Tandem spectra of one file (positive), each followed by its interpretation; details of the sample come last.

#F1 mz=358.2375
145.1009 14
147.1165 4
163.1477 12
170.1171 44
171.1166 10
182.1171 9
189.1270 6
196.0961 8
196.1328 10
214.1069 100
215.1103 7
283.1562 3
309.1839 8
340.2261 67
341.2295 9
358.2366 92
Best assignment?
Mass differences fit H2O to 340.2261. Fragments with one fitting formula: 171.1166 C13H15+, 170.1171 C9H16NO2+, 163.1477 C12H19+, 145.1009 C11H13+. Formula: undetermined. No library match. Elutes at 8.3 min.

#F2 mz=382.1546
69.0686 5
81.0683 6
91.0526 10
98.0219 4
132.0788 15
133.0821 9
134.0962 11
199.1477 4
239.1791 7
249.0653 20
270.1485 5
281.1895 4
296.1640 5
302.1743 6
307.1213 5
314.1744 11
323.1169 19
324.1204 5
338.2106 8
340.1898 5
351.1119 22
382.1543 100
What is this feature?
Composition C24H20N3O2+; not identified further. A better scan would help confirm this. Elutes at 8.2 min.

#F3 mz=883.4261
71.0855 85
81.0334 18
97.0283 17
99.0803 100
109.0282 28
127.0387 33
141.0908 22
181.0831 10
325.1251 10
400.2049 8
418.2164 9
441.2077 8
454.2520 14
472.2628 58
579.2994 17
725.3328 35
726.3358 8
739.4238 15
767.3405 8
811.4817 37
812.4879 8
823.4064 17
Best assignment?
Best ion formula, uncertain: C42H68NaO18+. A better scan would help confirm this. Confidence 0.71. Elutes at 8.3 min.
Annotated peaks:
  m/z 71.0855 C5H11+
  m/z 81.0334 C5H5O+
  m/z 97.0283 C5H5O2+
  m/z 99.0803 C6H11O+
  m/z 109.0282 C6H5O2+
  m/z 127.0387 C6H7O3+
  m/z 141.0908 C8H13O2+
  m/z 181.0831 C8H14NaO3+
  m/z 325.1251 C14H22NaO7+
  m/z 441.2077 C20H34NaO9+
  m/z 725.3328 C34H54NaO15+ (loss of C8H14O3)
  m/z 823.4064 C40H64NaO16+ (loss of C2H4O2)

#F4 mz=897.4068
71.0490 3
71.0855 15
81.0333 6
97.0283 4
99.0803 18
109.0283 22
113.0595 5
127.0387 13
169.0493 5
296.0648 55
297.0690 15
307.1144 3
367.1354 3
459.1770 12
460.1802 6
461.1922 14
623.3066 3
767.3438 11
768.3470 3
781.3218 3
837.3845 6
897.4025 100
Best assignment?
Mass differences fit C2H4O2 to 837.3845. Fragments with one fitting formula: 169.0493 C8H9O4+, 127.0387 C6H7O3+, 113.0595 C6H9O2+, 109.0283 C6H5O2+, 99.0803 C6H11O+, 97.0283 C5H5O2+, 81.0333 C5H5O+, 71.0855 C5H11+, 71.0490 C4H7O+. Formula: undetermined. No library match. Elutes at 8.2 min.

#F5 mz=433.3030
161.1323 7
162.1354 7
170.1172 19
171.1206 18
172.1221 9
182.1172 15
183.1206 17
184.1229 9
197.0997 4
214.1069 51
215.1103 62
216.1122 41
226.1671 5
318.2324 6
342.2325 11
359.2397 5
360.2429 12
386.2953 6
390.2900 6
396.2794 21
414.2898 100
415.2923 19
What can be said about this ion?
Fragments with one fitting formula: 170.1172 C9H16NO2+, 161.1323 C12H17+. Formula: undetermined. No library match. Elutes at 8.3 min.

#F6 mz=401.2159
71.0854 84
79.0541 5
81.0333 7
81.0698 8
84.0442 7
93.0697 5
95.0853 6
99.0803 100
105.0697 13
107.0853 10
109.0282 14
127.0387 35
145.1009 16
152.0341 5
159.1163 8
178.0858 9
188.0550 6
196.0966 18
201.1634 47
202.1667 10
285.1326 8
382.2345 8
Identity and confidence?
Ion C20H33O8+, likely [M+H]+ of C20H32O8; structure open. Confidence 0.73. Elutes at 8.2 min.
Annotated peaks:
  m/z 71.0854 C5H11+
  m/z 79.0541 C6H7+
  m/z 81.0333 C5H5O+
  m/z 81.0698 C6H9+
  m/z 93.0697 C7H9+
  m/z 95.0853 C7H11+
  m/z 99.0803 C6H11O+
  m/z 105.0697 C8H9+
  m/z 107.0853 C8H11+
  m/z 109.0282 C6H5O2+
  m/z 127.0387 C6H7O3+
  m/z 145.1009 C11H13+
  m/z 159.1163 C12H15+
  m/z 201.1634 C15H21+
  m/z 285.1326 C14H21O6+ (loss of C6H12O2)

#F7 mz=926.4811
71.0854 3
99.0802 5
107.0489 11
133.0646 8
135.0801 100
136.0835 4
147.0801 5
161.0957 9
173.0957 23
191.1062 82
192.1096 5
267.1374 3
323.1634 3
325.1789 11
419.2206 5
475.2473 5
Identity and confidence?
Tentatively CC(C)(c1ccc(OCC(O)COc2ccc(C(C)(C)c3ccc(OCC4CO4)cc3)cc2)cc1)c1ccc(OCC(O)COc2ccc(C(C)(C)c3ccc(OCC4CO4)cc3)cc2)cc1 (C57H64O10, [M+NH4]+). Likely class: Benzene and substituted derivatives. Confidence 0.65. Elutes at 8.3 min.
Ranked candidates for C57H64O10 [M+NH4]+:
  0.65 CC(C)(c1ccc(OCC(O)COc2ccc(C(C)(C)c3ccc(OCC4CO4)cc3)cc2)cc1)c1ccc(OCC(O)COc2ccc(C(C)(C)c3ccc(OCC4CO4)cc3)cc2)cc1
  0.35 not listed
Annotated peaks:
  m/z 99.0802 C6H11O+
  m/z 107.0489 C7H7O+
  m/z 133.0646 C9H9O+
  m/z 135.0801 C9H11O+
  m/z 147.0801 C10H11O+
  m/z 161.0957 C11H13O+
  m/z 173.0957 C12H13O+
  m/z 191.1062 C12H15O2+
  m/z 325.1789 C21H25O3+
  m/z 419.2206 C27H31O4+
  m/z 475.2473 C30H35O5+

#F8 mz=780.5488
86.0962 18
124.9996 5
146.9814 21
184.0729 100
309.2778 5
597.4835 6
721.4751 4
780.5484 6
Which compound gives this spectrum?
Best ion formula, uncertain: C42H80NNaO8P+. Likely class: Glycerophospholipids. Confidence 0.62. Elutes at 8.4 min.
Annotated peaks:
  m/z 86.0962 C5H12N+
  m/z 146.9814 C2H5NaO4P+
  m/z 309.2778 C20H37O2+
  m/z 721.4751 C39H71NaO8P+ (loss of C3H9N)
  m/z 780.5484 C42H80NNaO8P+ (precursor)

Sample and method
Organism: Alternaria
Mass spectrometer: Q Exactive
Material: fungal culture extract
Extract: ethyl acetate
Method: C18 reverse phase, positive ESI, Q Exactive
Time: 3 weeks
Project: Chemical and Genetic Fungal Diversity
